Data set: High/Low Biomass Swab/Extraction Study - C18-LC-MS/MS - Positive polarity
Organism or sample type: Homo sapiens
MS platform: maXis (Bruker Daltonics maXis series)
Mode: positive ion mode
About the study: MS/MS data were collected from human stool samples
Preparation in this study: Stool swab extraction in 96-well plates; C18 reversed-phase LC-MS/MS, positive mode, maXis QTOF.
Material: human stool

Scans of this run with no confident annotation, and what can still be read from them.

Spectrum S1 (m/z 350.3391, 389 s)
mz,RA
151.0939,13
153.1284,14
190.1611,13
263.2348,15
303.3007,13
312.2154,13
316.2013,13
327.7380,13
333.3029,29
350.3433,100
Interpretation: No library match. Tentative formulas, best first: C23H44NO+, score 0.10.

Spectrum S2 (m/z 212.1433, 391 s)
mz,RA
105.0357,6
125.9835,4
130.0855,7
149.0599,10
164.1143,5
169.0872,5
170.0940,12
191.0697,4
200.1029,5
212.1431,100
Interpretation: Tentative composition C15H18N+. This scan alone may not settle the call.

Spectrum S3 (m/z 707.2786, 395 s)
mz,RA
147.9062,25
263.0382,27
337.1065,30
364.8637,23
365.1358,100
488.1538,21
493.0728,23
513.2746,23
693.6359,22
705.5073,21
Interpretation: Tentative composition C40H44NaO10+. Another ion of the same compound would help confirm this. Some main peaks are unassigned, so the spectrum may be mixed.

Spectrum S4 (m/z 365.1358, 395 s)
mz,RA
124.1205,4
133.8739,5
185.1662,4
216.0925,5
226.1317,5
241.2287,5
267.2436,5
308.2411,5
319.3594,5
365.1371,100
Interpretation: The ion is C20H22NaO5+. Another ion of the same compound would help confirm this.

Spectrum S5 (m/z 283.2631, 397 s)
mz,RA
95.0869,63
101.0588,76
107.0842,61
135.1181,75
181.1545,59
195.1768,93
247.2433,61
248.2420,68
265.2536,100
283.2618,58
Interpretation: The ion is C18H35O2+. Some main peaks are unassigned, so the spectrum may be mixed.

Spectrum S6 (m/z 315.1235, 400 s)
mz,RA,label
94.0976,5,
105.0348,14,C7H5O+
107.0471,4,
149.0598,100,C9H9O2+
150.0622,14,
187.1057,5,
211.1150,5,
263.1673,5,
296.1964,4,
299.2736,5,
Interpretation: Tentative composition C18H19O5+. Confidence 0.62.
Candidates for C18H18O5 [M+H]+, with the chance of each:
Diethylene glycol dibenzoate, O=C(OCCOCCOC(=O)c1ccccc1)c1ccccc1, p=40%
other, p=60%

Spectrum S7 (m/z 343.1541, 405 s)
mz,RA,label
105.0340,31,C7H5O+
149.0596,12,C9H9O2+
163.0761,100,C10H11O2+
213.0782,11,
228.0763,14,
283.2764,13,
298.1054,14,
313.0489,18,
316.0638,11,
327.1340,12,
Interpretation: Likely Di(propylene glycol) dibenzoate, CC(COCC(C)OC(=O)c1ccccc1)OC(=O)c1ccccc1 or a close isomer (C20H22O5, [M+H]+). Confidence 0.74.
Candidates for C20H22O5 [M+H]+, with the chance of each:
Di(propylene glycol) dibenzoate, CC(COCC(C)OC(=O)c1ccccc1)OC(=O)c1ccccc1, p=43%
3-(3-benzoyloxypropoxy)propyl benzoate, O=C(OCCCOCCCOC(=O)c1ccccc1)c1ccccc1, p=6%
2-(2-benzoyloxypropoxy)propyl benzoate, CC(COC(=O)c1ccccc1)OCC(C)OC(=O)c1ccccc1, p=6%
other, p=45%

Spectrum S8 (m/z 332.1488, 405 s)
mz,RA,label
105.0325,37,C7H5O+
146.0720,15,
149.0597,100,C9H9O2+
188.0125,14,
211.1266,15,
217.0845,15,C13H13O3+
274.0633,16,
312.3152,16,
313.2037,12,
314.2637,18,
Interpretation: The ion is C18H22NO5+. This scan alone may not settle the call. Confidence 0.91.

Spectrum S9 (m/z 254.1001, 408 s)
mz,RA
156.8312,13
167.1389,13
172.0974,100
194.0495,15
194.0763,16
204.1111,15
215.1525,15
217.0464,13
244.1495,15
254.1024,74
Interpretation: Tentative composition C10H17NNaO5+. This scan alone may not settle the call.

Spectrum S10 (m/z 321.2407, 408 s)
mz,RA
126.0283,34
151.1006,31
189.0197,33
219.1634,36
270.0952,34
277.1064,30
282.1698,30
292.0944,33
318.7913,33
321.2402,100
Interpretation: The ion is C18H34NaO3+. Another ion of the same compound would help confirm this. Some main peaks are unassigned, so the spectrum may be mixed.

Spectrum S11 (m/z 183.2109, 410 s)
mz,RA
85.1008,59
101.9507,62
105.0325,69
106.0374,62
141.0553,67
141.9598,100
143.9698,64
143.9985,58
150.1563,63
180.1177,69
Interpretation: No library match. No formula scored well. Low-mass fragments fit 85.1008 C6H13+.

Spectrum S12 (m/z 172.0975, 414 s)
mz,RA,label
87.0431,100,C4H7O2+ (C4H7NO lost)
88.9492,44,
95.0857,56,C7H11+ (CH3NO3 lost)
154.0920,65,
155.1031,31,
Interpretation: Tentative composition C8H14NO3+. Confidence 0.84.

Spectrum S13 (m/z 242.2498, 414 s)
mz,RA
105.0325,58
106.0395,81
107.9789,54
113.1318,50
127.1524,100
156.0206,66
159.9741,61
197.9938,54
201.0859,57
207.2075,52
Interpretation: Tentative composition C15H32NO+. This scan alone may not settle the call. Some main peaks are unassigned, so the spectrum may be mixed.

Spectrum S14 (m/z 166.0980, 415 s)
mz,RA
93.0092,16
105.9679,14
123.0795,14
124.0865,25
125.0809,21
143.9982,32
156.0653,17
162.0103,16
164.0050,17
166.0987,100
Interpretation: Tentative composition C8H12N3O+. This scan alone may not settle the call. Some main peaks are unassigned, so the spectrum may be mixed.

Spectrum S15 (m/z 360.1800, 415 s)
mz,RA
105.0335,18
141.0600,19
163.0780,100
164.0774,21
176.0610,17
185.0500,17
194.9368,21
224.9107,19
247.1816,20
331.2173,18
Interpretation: Tentative composition C20H26NO5+. Another ion of the same compound would help confirm this. Some main peaks are unassigned, so the spectrum may be mixed.

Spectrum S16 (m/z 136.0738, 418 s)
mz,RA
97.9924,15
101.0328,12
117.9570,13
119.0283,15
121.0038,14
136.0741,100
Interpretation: Tentative composition C6H11NNaO+. Another ion of the same compound would help confirm this.

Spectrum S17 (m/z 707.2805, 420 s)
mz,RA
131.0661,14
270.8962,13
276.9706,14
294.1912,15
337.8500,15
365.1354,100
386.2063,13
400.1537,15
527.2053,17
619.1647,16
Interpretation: [2M+Na]+ of C20H22O5; a weak lead is Di(propylene glycol) dibenzoate, CC(COCC(C)OC(=O)c1ccccc1)OC(=O)c1ccccc1 or something close to it. Another ion of the same compound would help confirm this. Confidence 0.67.

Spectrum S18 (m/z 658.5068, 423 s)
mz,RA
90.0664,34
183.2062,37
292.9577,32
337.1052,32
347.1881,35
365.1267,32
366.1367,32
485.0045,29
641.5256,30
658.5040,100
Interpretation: Tentative composition C33H72NO11+. Another ion of the same compound would help confirm this. Some main peaks are unassigned, so the spectrum may be mixed.

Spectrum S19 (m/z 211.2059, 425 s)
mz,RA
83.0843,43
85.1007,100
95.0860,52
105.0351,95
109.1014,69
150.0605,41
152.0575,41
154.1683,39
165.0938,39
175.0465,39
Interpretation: Tentative composition C14H27O+. Some main peaks are unassigned, so the spectrum may be mixed.

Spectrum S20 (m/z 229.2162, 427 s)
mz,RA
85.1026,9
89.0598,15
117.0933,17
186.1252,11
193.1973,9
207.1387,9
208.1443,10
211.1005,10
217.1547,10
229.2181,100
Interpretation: Tentative composition C14H29O2+.

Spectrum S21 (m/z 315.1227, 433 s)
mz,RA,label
105.0334,23,C7H5O+
149.0604,100,C9H9O2+
150.0645,11,
151.0663,10,
162.1084,8,
228.1002,8,
261.1231,10,
275.1240,8,
283.1858,9,
287.9634,8,
Interpretation: [M+H]+ of C18H18O5; a weak lead is Diethylene glycol dibenzoate, O=C(OCCOCCOC(=O)c1ccccc1)c1ccccc1 or something close to it. This scan alone may not settle the call. Confidence 0.53.
Candidates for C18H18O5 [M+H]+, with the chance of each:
Diethylene glycol dibenzoate, O=C(OCCOCCOC(=O)c1ccccc1)c1ccccc1, p=31%
other, p=69%

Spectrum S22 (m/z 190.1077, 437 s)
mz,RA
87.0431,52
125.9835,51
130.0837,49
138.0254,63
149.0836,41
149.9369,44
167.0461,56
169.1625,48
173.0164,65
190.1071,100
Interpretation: Tentative composition C8H16NO4+. This scan alone may not settle the call. Some main peaks are unassigned, so the spectrum may be mixed.

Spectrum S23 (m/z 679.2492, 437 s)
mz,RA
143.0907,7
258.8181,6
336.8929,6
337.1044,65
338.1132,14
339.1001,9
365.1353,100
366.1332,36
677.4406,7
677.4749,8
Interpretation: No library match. No formula scored well.

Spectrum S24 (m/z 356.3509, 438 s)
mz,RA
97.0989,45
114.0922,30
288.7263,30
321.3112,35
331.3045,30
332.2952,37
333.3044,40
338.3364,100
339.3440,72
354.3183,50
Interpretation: The ion is C22H46NO2+. This scan alone may not settle the call. Some main peaks are unassigned, so the spectrum may be mixed.

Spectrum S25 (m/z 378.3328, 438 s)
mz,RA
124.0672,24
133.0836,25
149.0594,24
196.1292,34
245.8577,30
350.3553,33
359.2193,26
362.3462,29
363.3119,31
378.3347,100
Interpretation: Tentative composition C22H45NNaO2+. Another ion of the same compound would help confirm this. Some main peaks are unassigned, so the spectrum may be mixed.

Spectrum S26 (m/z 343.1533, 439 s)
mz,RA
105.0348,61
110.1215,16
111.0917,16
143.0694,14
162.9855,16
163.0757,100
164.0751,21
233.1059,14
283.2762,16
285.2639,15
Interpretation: [M+H]+ of C20H22O5; a weak lead is Di(propylene glycol) dibenzoate, CC(COCC(C)OC(=O)c1ccccc1)OC(=O)c1ccccc1 or something close to it.

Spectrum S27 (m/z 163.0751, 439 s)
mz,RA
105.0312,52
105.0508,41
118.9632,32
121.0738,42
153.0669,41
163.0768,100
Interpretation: Tentative composition C10H11O2+. This scan alone may not settle the call.

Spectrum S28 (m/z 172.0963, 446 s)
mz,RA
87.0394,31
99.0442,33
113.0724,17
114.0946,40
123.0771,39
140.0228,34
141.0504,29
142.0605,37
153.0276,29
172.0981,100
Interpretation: Tentative composition C8H14NO3+. This scan alone may not settle the call. Some main peaks are unassigned, so the spectrum may be mixed.

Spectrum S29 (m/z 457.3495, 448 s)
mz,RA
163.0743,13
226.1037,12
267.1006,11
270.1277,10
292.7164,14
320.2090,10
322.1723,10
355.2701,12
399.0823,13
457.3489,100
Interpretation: Tentative composition C24H50NaO6+. Another ion of the same compound would help confirm this.

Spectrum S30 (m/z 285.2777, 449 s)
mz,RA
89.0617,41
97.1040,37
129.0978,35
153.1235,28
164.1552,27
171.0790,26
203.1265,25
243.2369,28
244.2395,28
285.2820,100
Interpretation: Tentative composition C18H37O2+. This scan alone may not settle the call. Some main peaks are unassigned, so the spectrum may be mixed.

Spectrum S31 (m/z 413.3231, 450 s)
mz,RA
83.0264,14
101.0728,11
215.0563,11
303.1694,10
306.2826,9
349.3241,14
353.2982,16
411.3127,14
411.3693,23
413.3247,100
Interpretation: Tentative composition C22H46NaO5+. Another ion of the same compound would help confirm this.

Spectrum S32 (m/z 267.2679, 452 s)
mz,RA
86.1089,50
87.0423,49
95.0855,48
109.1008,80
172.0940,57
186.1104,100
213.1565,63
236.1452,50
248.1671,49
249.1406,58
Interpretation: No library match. No formula scored well. Low-mass fragments fit 95.0855 C7H11+.

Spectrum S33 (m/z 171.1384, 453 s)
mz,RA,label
87.0431,44,C4H7O2+ (C6H12 lost)
93.0552,35,
171.1393,100,C10H19O2+ (precursor)
Interpretation: Likely formula C10H18O2 ([M+H]+, ion C10H19O2+). This scan alone may not settle the call. Confidence 0.82.
Candidates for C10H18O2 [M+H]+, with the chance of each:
Hexyl crotonate, CC=CC(=O)OCCCCCC, p=8%
hexyl 2-methylprop-2-enoate, C=C(C)C(=O)OCCCCCC, p=4%
other, p=88%

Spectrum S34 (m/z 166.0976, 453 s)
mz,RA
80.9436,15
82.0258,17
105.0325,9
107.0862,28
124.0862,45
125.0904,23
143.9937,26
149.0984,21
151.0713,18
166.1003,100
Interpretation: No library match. No formula scored well. Mass differences fit C2H2O to 124.0862. Low-mass fragments fit 107.0862 C8H11+.
